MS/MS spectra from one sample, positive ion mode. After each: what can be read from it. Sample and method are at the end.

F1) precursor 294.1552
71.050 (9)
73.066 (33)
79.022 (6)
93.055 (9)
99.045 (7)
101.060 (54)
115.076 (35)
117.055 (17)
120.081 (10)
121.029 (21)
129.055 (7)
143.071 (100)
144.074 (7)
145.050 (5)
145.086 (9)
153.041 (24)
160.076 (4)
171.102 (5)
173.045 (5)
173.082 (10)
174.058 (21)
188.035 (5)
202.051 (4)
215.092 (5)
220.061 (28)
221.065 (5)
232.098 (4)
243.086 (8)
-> Tentative formulas, best first: C12H24NO7+ (score 0.14, explains 62%). By mass alone: 145.086 C7H13O3+, 129.055 C6H9O3+, 117.055 C5H9O3+, 115.076 C6H11O2+, 101.060 C5H9O2+, 99.045 C5H7O2+, 93.055 C3H9O3+. RT 3.8 min.

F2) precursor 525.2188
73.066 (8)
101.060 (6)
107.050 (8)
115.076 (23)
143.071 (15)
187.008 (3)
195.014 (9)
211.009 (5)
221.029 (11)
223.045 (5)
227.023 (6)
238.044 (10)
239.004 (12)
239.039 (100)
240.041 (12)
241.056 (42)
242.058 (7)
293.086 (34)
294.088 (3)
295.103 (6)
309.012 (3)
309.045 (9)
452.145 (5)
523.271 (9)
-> By mass alone: 115.076 C6H11O2+, 107.050 C7H7O+, 101.060 C5H9O2+. RT 3.8 min.

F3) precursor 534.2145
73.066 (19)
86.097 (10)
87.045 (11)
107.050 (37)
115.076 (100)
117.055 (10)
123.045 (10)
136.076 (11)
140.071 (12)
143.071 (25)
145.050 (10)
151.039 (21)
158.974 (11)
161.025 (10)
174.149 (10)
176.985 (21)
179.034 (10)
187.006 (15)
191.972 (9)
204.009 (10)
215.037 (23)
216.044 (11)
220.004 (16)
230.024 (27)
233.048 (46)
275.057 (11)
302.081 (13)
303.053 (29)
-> By mass alone: 174.149 C9H20NO2+, 145.050 C6H9O4+, 140.071 C7H10NO2+, 136.076 C8H10NO+, 123.045 C7H7O2+, 117.055 C5H9O3+, 115.076 C6H11O2+, 107.050 C7H7O+, 87.045 C4H7O2+, 86.097 C5H12N+. RT 3.8 min.

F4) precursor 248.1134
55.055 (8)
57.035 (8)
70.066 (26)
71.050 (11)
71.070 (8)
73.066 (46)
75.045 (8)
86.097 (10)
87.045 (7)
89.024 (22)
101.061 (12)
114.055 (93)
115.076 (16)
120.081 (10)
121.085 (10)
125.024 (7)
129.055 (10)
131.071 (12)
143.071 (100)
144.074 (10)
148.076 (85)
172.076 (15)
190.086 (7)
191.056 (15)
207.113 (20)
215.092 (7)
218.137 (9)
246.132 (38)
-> Tentative formulas, best first: C10H18NO6+ (score 0.32, explains 63%). By mass alone: 131.071 C6H11O3+, 129.055 C6H9O3+, 115.076 C6H11O2+, 114.055 C5H8NO2+, 101.061 C5H9O2+, 89.024 C3H5O3+, 87.045 C4H7O2+, 86.097 C5H12N+, 75.045 C3H7O2+, 71.050 C4H7O+. RT 3.8 min.

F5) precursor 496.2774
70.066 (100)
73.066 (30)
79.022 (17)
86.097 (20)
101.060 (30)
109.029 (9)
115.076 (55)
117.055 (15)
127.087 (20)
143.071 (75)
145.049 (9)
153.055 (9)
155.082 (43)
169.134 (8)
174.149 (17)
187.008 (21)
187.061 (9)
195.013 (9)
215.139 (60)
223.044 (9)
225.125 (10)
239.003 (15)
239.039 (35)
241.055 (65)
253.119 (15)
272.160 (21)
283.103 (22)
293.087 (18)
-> By mass alone: 174.149 C9H20NO2+, 153.055 C8H9O3+, 127.087 C6H11N2O+, 117.055 C5H9O3+, 115.076 C6H11O2+, 109.029 C6H5O2+, 101.060 C5H9O2+, 86.097 C5H12N+. Often a marker: 86.097 (leucine or isoleucine immonium); isomers are possible. RT 3.8 min.

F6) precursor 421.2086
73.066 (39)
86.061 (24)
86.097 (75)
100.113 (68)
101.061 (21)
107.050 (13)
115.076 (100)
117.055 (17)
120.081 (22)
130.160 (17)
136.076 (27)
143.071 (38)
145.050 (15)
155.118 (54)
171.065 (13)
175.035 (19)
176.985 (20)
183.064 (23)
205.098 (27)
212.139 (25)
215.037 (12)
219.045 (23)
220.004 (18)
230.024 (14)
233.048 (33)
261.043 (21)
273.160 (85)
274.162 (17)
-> By mass alone: 155.118 C8H15N2O+, 136.076 C8H10NO+, 130.160 C8H20N+, 120.081 C8H10N+, 117.055 C5H9O3+, 115.076 C6H11O2+, 107.050 C7H7O+, 101.061 C5H9O2+, 100.113 C6H14N+, 86.097 C5H12N+, 86.061 C4H8NO+. Often a marker: 136.076 (tyrosine immonium), 120.081 (phenylalanine immonium), 86.097 (leucine or isoleucine immonium); isomers are possible. RT 3.8 min.

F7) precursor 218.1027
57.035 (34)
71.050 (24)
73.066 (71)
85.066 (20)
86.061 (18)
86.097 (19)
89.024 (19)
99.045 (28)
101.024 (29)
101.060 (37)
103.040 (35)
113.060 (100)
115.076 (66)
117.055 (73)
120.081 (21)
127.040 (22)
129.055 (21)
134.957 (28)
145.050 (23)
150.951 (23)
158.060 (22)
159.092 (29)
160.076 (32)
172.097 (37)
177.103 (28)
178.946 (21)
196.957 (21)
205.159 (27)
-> Losses from the precursor: CH2O2 to 172.097, C3H9NO2 to 127.040, C5H8O4 to 86.061. By mass alone: 172.097 C8H14NO3+, 129.055 C6H9O3+, 127.040 C6H7O3+, 117.055 C5H9O3+, 115.076 C6H11O2+, 113.060 C6H9O2+, 103.040 C4H7O3+, 101.060 C5H9O2+, 101.024 C4H5O3+, 99.045 C5H7O2+, 89.024 C3H5O3+, 86.097 C5H12N+, 86.061 C4H8NO+, 85.066 C5H9O+. Often a marker: 86.097 (leucine or isoleucine immonium); isomers are possible. RT 3.9 min.

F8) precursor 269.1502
68.051 (11) C4H6N+
70.066 (4) C4H8N+
73.066 (10) C4H9O+
86.061 (6) C4H8NO+
86.097 (39) C5H12N+
101.060 (5) C5H9O2+
109.029 (6) C6H5O2+
111.006 (8)
115.076 (5) C6H11O2+
135.081 (6) C9H11O+
139.076 (20) C8H11O2+
143.071 (12)
153.139 (15) C9H17N2+
157.011 (4)
181.086 (18) C10H13O3+ (loss of C3H8N2O)
181.134 (32) C10H17N2O+ (loss of C3H4O3)
182.138 (4)
183.063 (7)
199.145 (3)
209.129 (12) C11H17N2O2+ (loss of C2H4O2)
227.139 (100) C11H19N2O3+ (loss of C2H2O)
228.143 (13)
253.068 (5)
-> Ion C13H21N2O4+, likely [M+H]+ of C13H20N2O4; structure open. RT 3.9 min.
Possible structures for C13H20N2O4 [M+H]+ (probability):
- Nigrosporaamide B, CC(=O)OC1CC2C(=O)NC(CC(C)C)C(=O)N2C1 (0.10)
- not listed (0.90)

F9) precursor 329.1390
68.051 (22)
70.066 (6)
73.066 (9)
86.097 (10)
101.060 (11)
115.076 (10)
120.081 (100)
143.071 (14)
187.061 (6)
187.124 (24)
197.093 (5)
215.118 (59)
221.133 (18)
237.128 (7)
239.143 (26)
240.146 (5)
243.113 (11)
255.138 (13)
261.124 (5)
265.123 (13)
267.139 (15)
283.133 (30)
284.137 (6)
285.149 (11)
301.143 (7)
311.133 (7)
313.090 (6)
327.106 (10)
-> By mass alone: 120.081 C8H10N+, 115.076 C6H11O2+, 101.060 C5H9O2+, 86.097 C5H12N+. Often a marker: 120.081 (phenylalanine immonium); isomers are possible. RT 3.9 min.

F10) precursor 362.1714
70.066 (100) C4H8N+
73.066 (26) C4H9O+
86.061 (7) C4H8NO+
100.113 (18) C6H14N+
101.061 (20) C5H9O2+
111.045 (12) C6H7O2+
115.076 (32) C6H11O2+
117.055 (8) C5H9O3+
120.081 (17) C8H10N+
123.048 (14)
129.055 (19) C6H9O3+
143.071 (41)
145.050 (15) C6H9O4+
171.066 (14) C8H11O4+
173.045 (8) C7H9O5+
181.086 (15) C10H13O3+
185.043 (10)
198.077 (8) C9H12NO4+
199.092 (7)
215.118 (15) C13H15N2O+
220.061 (18) C11H10NO4+
243.116 (7)
261.123 (14) C14H17N2O3+
263.139 (29) C14H19N2O3+ (loss of C4H5NO2)
302.155 (15)
343.099 (6)
345.145 (34) C18H21N2O5+ (loss of NH3)
346.148 (9)
-> Ion C18H24N3O5+, likely [M+H]+ of C18H23N3O5; structure open. RT 3.9 min.

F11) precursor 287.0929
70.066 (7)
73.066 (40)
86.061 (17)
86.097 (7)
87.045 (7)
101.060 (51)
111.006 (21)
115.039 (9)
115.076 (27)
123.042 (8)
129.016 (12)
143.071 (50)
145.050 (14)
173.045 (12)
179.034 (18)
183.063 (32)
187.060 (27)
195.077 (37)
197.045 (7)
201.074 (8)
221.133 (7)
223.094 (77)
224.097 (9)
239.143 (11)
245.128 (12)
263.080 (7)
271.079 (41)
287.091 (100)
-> By mass alone: 115.076 C6H11O2+, 115.039 C5H7O3+, 101.060 C5H9O2+, 87.045 C4H7O2+, 86.097 C5H12N+, 86.061 C4H8NO+. RT 3.9 min.

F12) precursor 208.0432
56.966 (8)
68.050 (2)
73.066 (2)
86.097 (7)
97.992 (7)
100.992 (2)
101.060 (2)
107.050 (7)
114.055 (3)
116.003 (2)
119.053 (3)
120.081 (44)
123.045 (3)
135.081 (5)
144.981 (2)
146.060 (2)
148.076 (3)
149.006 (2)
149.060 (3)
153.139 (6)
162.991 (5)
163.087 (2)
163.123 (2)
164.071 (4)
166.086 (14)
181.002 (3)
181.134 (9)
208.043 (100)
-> By mass alone: 123.045 C7H7O2+, 120.081 C8H10N+, 107.050 C7H7O+. Often a marker: 120.081 (phenylalanine immonium); isomers are possible. RT 3.9 min.

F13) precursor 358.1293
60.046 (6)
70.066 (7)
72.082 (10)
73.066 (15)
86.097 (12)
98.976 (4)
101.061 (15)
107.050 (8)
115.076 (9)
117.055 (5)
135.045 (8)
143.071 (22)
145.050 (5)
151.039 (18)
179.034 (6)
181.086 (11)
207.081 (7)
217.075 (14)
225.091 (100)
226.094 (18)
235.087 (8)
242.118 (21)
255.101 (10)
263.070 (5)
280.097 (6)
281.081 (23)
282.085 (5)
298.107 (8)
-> Tentative formulas, best first: C19H20NO6+ (score 0.27, explains 70%). By mass alone: 115.076 C6H11O2+, 107.050 C7H7O+, 101.061 C5H9O2+, 86.097 C5H12N+. RT 3.9 min.

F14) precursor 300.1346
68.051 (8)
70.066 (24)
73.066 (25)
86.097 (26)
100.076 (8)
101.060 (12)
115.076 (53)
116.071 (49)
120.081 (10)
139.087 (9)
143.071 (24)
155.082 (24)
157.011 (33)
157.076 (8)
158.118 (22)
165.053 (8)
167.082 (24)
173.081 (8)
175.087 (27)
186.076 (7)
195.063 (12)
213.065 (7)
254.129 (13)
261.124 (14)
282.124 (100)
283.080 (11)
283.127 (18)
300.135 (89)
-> Tentative formulas, best first: C16H18N3O3+ (score 0.83, explains 73%). Top candidate: [M+H]+ of C16H17N3O3. Under C16H18N3O3+: fragment formulas: 282.124 C16H16N3O2+, 261.124 C14H17N2O3+, 254.129 C15H16N3O+, 175.087 C10H11N2O+, 167.082 C8H11N2O2+, 157.076 C10H9N2+, 155.082 C7H11N2O2+, 139.087 C7H11N2O+, 120.081 C8H10N+, 116.071 C5H10NO2+, 115.076 C6H11O2+, 101.060 C5H9O2+, 100.076 C5H10NO+, 86.097 C5H12N+, 73.066 C4H9O+, 70.066 C4H8N+, 68.051 C4H6N+. RT 3.9 min.

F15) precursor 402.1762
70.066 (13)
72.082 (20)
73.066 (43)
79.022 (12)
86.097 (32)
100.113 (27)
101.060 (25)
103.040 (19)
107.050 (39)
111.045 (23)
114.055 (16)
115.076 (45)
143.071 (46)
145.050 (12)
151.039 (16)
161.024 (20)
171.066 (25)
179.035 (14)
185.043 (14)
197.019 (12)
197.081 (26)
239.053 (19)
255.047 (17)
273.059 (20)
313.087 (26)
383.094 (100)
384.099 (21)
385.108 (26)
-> By mass alone: 115.076 C6H11O2+, 114.055 C5H8NO2+, 111.045 C6H7O2+, 107.050 C7H7O+, 103.040 C4H7O3+, 101.060 C5H9O2+, 100.113 C6H14N+, 86.097 C5H12N+. Often a marker: 86.097 (leucine or isoleucine immonium); isomers are possible. RT 3.9 min.

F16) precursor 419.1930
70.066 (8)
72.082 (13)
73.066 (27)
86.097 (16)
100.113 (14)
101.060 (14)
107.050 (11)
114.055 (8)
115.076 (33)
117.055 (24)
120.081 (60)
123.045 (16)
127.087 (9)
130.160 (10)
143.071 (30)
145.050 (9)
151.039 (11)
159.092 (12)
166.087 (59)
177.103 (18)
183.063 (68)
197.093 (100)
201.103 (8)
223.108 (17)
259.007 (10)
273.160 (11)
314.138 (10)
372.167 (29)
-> By mass alone: 159.092 C10H11N2+, 130.160 C8H20N+, 127.087 C6H11N2O+, 123.045 C7H7O2+, 120.081 C8H10N+, 117.055 C5H9O3+, 115.076 C6H11O2+, 114.055 C5H8NO2+, 107.050 C7H7O+, 101.060 C5H9O2+, 100.113 C6H14N+, 86.097 C5H12N+. Often a marker: 120.081 (phenylalanine immonium), 86.097 (leucine or isoleucine immonium); isomers are possible. RT 3.9 min.

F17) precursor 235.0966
55.055 (8) C4H7+
70.066 (4)
73.066 (65) C4H9O+
85.066 (5) C5H9O+
101.024 (4)
101.060 (82) C5H9O2+
103.040 (5) C4H7O3+
105.035 (4)
105.037 (4)
107.050 (100) C7H7O+
108.053 (7)
111.045 (5) C6H7O2+
113.060 (41) C6H9O2+
117.055 (7) C5H9O3+
120.081 (4)
129.055 (22) C6H9O3+
131.071 (7) C6H11O3+
135.044 (6) C8H7O2+
137.006 (19)
143.071 (6)
163.039 (4) C9H7O3+ (loss of C4H8O)
164.071 (5)
171.066 (5) C8H11O4+ (loss of C5H4)
194.064 (21)
201.076 (15)
201.113 (7)
206.046 (4)
235.095 (7) C13H15O4+ precursor
-> Tentative composition C13H15O4+. The call may need more than this one scan. RT 3.9 min.

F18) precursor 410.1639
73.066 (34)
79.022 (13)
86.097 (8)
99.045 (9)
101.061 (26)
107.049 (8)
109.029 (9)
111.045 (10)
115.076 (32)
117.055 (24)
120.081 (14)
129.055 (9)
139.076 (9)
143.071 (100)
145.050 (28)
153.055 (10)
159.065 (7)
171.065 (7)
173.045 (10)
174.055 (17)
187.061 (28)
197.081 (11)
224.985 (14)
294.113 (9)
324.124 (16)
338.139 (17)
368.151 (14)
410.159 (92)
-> By mass alone: 153.055 C8H9O3+, 129.055 C6H9O3+, 120.081 C8H10N+, 117.055 C5H9O3+, 115.076 C6H11O2+, 111.045 C6H7O2+, 109.029 C6H5O2+, 107.049 C7H7O+, 101.061 C5H9O2+, 99.045 C5H7O2+, 86.097 C5H12N+. RT 3.9 min.

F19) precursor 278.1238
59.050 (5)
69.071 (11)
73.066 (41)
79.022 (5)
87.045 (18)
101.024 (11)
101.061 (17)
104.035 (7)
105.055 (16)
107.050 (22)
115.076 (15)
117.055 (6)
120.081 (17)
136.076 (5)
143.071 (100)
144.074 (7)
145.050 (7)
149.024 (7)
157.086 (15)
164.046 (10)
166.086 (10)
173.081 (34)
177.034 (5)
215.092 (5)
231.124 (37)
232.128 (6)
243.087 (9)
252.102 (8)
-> By mass alone: 117.055 C5H9O3+, 115.076 C6H11O2+, 105.055 C4H9O3+, 104.035 C3H6NO3+, 101.061 C5H9O2+, 101.024 C4H5O3+, 87.045 C4H7O2+. RT 3.9 min.

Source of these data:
Organism: Fusarium fujikuroi
Instrument: Q Exactive
Sample: material: culture extract; treatment: conditioned medium of R. solanacearum GMI1000 (ralsolamycin producer); medium: high-nitrogen ICI medium (60 mM NH4NO3)
Study: Fusarium
Tags: Co-Culture 10% ICI 100% ICI
Repository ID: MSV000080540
